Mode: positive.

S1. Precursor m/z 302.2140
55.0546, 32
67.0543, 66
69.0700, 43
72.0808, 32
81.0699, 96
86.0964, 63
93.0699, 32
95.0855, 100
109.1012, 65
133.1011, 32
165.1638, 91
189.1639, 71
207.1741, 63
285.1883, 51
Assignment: Losses from the precursor: NH3 to 285.1883. Tentative formulas, best first: C16H32NO2S+ (96% of fragment height). If C16H32NO2S+: peaks explained: 285.1883 C16H29O2S+, 207.1741 C14H23O+, 189.1639 C14H21+, 165.1638 C12H21+, 133.1011 C10H13+, 109.1012 C8H13+, 95.0855 C7H11+, 93.0699 C7H9+, 86.0964 C5H12N+, 81.0699 C6H9+, 72.0808 C4H10N+, 69.0700 C5H9+, 67.0543 C5H7+, 55.0546 C4H7+. Eluted at 2.7 min.

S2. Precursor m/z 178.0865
84.0808, 9
88.0215, 10
91.0543, 23 <C7H7+>
104.0488, 11 <C7H6N+>
105.0699, 12 <C8H9+>
115.0541, 9 <C9H7+>
119.0490, 13 <C8H7O+>
131.9937, 17
132.0807, 48 <C9H10N+>
145.0190, 9
150.0660, 30
160.0393, 23
160.0756, 100 <C10H10NO+>
178.0861, 32 <precursor>
Assignment: Likely 5-Hydroxytryptophol, OCCc1c[nH]c2ccc(O)cc12 (C10H11NO2, [M+H]+). Eluted at 1.2 min.
Candidates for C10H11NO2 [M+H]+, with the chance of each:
- 5-Hydroxytryptophol, OCCc1c[nH]c2ccc(O)cc12: 0.83
- other: 0.17

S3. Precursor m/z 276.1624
55.0546, 67 <C4H7+>
58.9953, 17 <C2H3S+>
67.0544, 19 <C5H7+>
69.0700, 21 <C5H9+>
86.0059, 18 <C3H4NS+>
91.0543, 19 <C7H7+>
93.0699, 24 <C7H9+>
95.0856, 25 <C7H11+>
97.0107, 20 <C5H5S+>
97.1012, 100 <C7H13+>
109.1011, 20 <C8H13+>
129.1274, 30 <C8H17O+>
132.0116, 20 <C4H6NO2S+>
212.1106, 19 <C11H18NOS+>
Assignment: Ion C13H26NO3S+, likely [M+H]+ of C13H25NO3S; structure open. Eluted at 2.6 min.

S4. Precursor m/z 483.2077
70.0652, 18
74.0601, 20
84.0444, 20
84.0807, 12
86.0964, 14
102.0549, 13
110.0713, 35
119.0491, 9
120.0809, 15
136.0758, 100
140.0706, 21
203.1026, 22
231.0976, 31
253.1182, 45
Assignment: Tentative formulas, best first: C21H31N4O9+ (100% of fragment height). Top candidate: [M+H]+ of C21H30N4O9. If C21H31N4O9+: assigned ions: 253.1182 C12H17N2O4+, 231.0976 C9H15N2O5+, 203.1026 C8H15N2O4+, 140.0706 C7H10NO2+, 136.0758 C8H10NO+, 120.0809 C8H10N+, 119.0491 C8H7O+, 110.0713 C5H8N3+, 102.0549 C4H8NO2+, 86.0964 C5H12N+, 84.0807 C5H10N+, 84.0444 C4H6NO+, 74.0601 C3H8NO+, 70.0652 C4H8N+. Eluted at 0.9 min.

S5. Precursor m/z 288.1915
55.0546, 8 <C4H7+>
60.0810, 8 <C3H10N+>
70.0652, 14 <C4H8N+>
72.0808, 99 <C4H10N+>
84.0808, 8 <C5H10N+>
85.0284, 100 <C4H5O2+>
86.0964, 68 <C5H12N+>
129.1022, 61 <C6H13N2O+>
132.1019, 17 <C6H14NO2+>
143.1179, 21 <C7H15N2O+>
157.0971, 24 <C7H13N2O2+>
171.1127, 8 <C8H15N2O2+>
189.1233, 8 <C8H17N2O3+>
229.1431, 7 <C12H21O4+>
Assignment: Ion C13H26N3O4+, likely [M+H]+ of C13H25N3O4; structure open. A better scan would help confirm this. Eluted at 2.5 min.

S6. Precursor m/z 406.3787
68.0497, 39 <C4H6N+>
70.0652, 46 <C4H8N+>
72.0808, 36 <C4H10N+>
76.0393, 22
81.0697, 18 <C6H9+>
84.0808, 37 <C5H10N+>
86.0965, 58 <C5H12N+>
93.0700, 18 <C7H9+>
114.0550, 100
120.0808, 24 <C8H10N+>
126.0218, 22
263.1793, 23
281.1898, 24
406.3773, 50 <precursor>
Assignment: Ion formula probably C25H48N3O+. Eluted at 2.6 min.

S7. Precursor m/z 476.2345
56.0498, 10 <C3H6N+>
60.0447, 12 <C2H6NO+>
70.0652, 25 <C4H8N+>
72.0808, 45 <C4H10N+>
74.0601, 22 <C3H8NO+>
84.0444, 47 <C4H6NO+>
84.0808, 100 <C5H10N+>
86.0964, 97 <C5H12N+>
101.0710, 10 <C4H9N2O+>
102.0550, 22 <C4H8NO2+>
129.1022, 59 <C6H13N2O+>
130.0499, 15 <C5H8NO3+>
147.0766, 16 <C5H11N2O3+>
173.1286, 16 <C8H17N2O2+>
Assignment: Ion C19H34N5O9+, likely [M+H]+ of C19H33N5O9; structure open. Eluted at 0.7 min.

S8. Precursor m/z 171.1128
55.0546, 86 <C4H7+>
69.0700, 59 <C5H9+>
70.0652, 32 <C4H8N+>
72.0444, 100 <C3H6NO+>
72.0808, 76 <C4H10N+>
83.0855, 39 <C6H11+>
84.0444, 91 <C4H6NO+>
86.0964, 45 <C5H12N+>
89.0709, 68 <C3H9N2O+>
98.0601, 36 <C5H8NO+>
126.0550, 47 <C6H8NO2+>
126.0913, 33 <C7H12NO+>
129.0657, 32 <C5H9N2O2+>
171.1132, 65 <precursor>
Assignment: Ion C8H15N2O2+, likely [M+H]+ of C8H14N2O2; structure open. Eluted at 0.1 min.
Candidates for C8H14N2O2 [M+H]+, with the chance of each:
- 2-methyl-5-propan-2-yl-2,5-dihydropyrazine-3,6-diol, CC1N=C(O)C(C(C)C)N=C1O: 0.36
- other: 0.64

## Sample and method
Source: Mus musculus
Mass spectrometer: Q Exactive
Treatment: Trypanosoma cruzi infection
Time: 12 days post infection
Material: small intestine tissue
Setting: duodenum
Health: Chagas disease
Method: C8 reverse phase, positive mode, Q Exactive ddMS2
Distance from anus: 50 cm
Data set: Mice GIMap Small-Intestine Positive
